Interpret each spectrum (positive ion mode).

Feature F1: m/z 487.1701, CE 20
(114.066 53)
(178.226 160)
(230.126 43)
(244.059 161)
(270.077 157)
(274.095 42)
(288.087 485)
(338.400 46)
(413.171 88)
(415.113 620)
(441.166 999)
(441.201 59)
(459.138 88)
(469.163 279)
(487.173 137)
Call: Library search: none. Formula: undetermined. Neutral losses: CH2O2 to 441.166. Small ions: 114.066 C4H8N3O+.

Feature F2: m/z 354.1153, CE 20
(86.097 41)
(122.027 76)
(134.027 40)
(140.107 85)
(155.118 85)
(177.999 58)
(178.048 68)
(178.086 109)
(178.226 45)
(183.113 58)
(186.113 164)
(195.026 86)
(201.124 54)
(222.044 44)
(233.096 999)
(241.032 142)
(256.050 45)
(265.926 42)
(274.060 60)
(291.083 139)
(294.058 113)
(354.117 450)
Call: Ion formula probably C12H24N3O5S2+. (p = 0.54).

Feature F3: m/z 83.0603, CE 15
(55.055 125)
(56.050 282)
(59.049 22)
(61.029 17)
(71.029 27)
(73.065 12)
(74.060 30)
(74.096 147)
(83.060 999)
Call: Ion formula probably C4H7N2+.

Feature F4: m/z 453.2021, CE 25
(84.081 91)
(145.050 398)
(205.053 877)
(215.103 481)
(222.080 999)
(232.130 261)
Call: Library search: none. Tentative formulas, best first: C17H33N4O8S+ (score 0.55, explains 100%). The first would be C17H32N4O8S as [M+H]+. Small ions: 145.050 C6H9O4+, 84.081 C5H10N+.

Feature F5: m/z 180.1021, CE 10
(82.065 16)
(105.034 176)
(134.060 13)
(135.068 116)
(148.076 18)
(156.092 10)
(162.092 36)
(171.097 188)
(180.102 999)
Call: C10H14NO2+; most likely C10H13NO2 as [M+H]+. No structure assigned. (p = 0.92).
Chance of each structure for C10H13NO2 [M+H]+: N-(3-hydroxypropyl)benzamide, O=C(NCCCO)c1ccccc1 (0.20) | N-(2-hydroxypropyl)benzamide, CC(O)CN=C(O)c1ccccc1 (0.04) | O=C1C=CC=CC1=CNCCCO (0.04) | other (0.72)

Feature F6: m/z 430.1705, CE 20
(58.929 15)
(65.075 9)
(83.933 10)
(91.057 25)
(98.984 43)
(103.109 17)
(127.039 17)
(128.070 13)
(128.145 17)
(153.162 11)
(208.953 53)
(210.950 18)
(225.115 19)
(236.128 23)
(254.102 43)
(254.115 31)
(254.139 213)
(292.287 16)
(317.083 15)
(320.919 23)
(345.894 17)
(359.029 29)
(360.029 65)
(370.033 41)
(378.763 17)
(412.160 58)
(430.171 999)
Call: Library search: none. Formula: undetermined. Neutral losses: H2O to 412.160, C6H8O6 to 254.139. Small ions: 127.039 C6H7O3+.

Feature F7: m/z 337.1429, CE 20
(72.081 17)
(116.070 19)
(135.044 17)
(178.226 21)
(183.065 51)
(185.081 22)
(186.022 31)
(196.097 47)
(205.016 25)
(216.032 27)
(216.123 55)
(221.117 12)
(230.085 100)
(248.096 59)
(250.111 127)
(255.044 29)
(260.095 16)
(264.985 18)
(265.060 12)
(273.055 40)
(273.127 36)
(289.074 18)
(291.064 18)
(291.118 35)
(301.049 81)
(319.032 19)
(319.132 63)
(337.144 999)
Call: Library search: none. Formula: undetermined. Neutral losses: H2O to 319.132, CH2O2 + H2O to 273.127. Small ions: 72.081 C4H10N+.

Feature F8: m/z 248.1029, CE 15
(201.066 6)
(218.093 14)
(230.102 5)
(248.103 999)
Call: Composition C12H14N3O3+; not identified further. This scan alone may not settle the call. (p = 0.97).

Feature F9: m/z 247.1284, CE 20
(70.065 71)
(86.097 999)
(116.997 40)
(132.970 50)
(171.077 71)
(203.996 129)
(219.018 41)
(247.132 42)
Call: Ion formula probably C10H19N2O5+. This scan alone may not settle the call. (p = 0.73).
Chance of each structure for C10H18N2O5 [M+H]+: Ile-Asp, CCC(C)C(N)C(=O)NC(CC(=O)O)C(=O)O (0.13) | Leu-Asp, CC(C)CC(N)C(=O)NC(CC(=O)O)C(=O)O (0.10) | other (0.77)

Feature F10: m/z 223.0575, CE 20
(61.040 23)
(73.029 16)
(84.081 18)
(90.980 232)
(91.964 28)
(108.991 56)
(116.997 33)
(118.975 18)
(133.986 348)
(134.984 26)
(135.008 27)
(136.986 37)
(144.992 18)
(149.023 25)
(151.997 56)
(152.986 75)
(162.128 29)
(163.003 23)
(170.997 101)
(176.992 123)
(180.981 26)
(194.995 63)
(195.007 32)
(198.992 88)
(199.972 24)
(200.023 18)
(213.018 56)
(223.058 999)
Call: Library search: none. Formula: undetermined. Small ions: 149.023 C8H5O3+.

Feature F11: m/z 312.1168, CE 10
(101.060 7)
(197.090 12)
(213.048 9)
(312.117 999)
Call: C11H19N3NaO6+; most likely C11H19N3O6 as [M+Na]+. No structure assigned. (p = 0.78).
Chance of each structure for C11H19N3O6 [M+Na]+: Asp-Val-Gly, CC(C)C(NC(=O)C(N)CC(=O)O)C(=O)NCC(=O)O (0.10) | Asp-Gly-Val, CC(C)C(NC(=O)CNC(=O)C(N)CC(=O)O)C(=O)O (0.09) | CC(NC(=O)C(C)(C)NC(=O)C(N)CC(=O)O)C(=O)O (in silico) (0.05) | CCC(NC(=O)C(N)CC(=O)O)C(=O)NC(C)C(=O)O (in silico) (0.03) | other (0.73)

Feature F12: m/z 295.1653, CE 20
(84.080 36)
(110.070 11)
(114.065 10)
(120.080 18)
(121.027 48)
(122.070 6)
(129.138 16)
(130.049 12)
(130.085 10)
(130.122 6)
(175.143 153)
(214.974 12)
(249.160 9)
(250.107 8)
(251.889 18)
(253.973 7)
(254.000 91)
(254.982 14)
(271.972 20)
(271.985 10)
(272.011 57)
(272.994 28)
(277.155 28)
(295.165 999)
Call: Ion formula probably C15H23N2O4+. The call may need more than this one scan.

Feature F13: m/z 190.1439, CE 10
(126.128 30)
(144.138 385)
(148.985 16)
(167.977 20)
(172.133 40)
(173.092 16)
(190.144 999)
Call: Ion formula probably C9H20NO3+. The call may need more than this one scan. (p = 0.83).
Chance of each structure for C9H19NO3 [M+H]+: 2-(2-hydroxypropylamino)-3-methylpentanoic acid, CCC(C)C(NCC(C)O)C(=O)O (0.14) | 2-(2-hydroxypropylamino)hexanoic acid, CCCCC(NCC(C)O)C(=O)O (0.09) | 2-(2-hydroxypropylamino)-4-methylpentanoic acid, CC(C)CC(NCC(C)O)C(=O)O (0.03) | other (0.74)

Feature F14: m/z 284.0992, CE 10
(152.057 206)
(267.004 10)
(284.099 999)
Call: Tentatively Guanosine, Nc1nc2c(ncn2C2OC(CO)C(O)C2O)c(=O)[nH]1 or a related isomer (C10H13N5O5, [M+H]+). (p = 0.56).
Chance of each structure for C10H13N5O5 [M+H]+: Guanosine, Nc1nc2c(ncn2C2OC(CO)C(O)C2O)c(=O)[nH]1 (0.08) | O=c1[nH]c(NC2OCC(O)C(O)C2O)nc2nc[nH]c12 (0.06) | Nc1nc2nc[nH]c2c(=O)n1C1OCC(O)C(O)C1O (0.05) | other (0.81)

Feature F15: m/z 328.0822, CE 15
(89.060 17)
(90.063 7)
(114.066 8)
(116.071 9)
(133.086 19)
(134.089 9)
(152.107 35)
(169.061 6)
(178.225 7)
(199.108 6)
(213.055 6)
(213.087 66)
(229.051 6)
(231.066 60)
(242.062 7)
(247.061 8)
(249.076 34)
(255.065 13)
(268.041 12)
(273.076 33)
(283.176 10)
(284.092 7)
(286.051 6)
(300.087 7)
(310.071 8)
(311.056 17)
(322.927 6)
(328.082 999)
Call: Ion formula probably C17H14NO6+.

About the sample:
Species named by the depositors: Homo sapiens
Dataset: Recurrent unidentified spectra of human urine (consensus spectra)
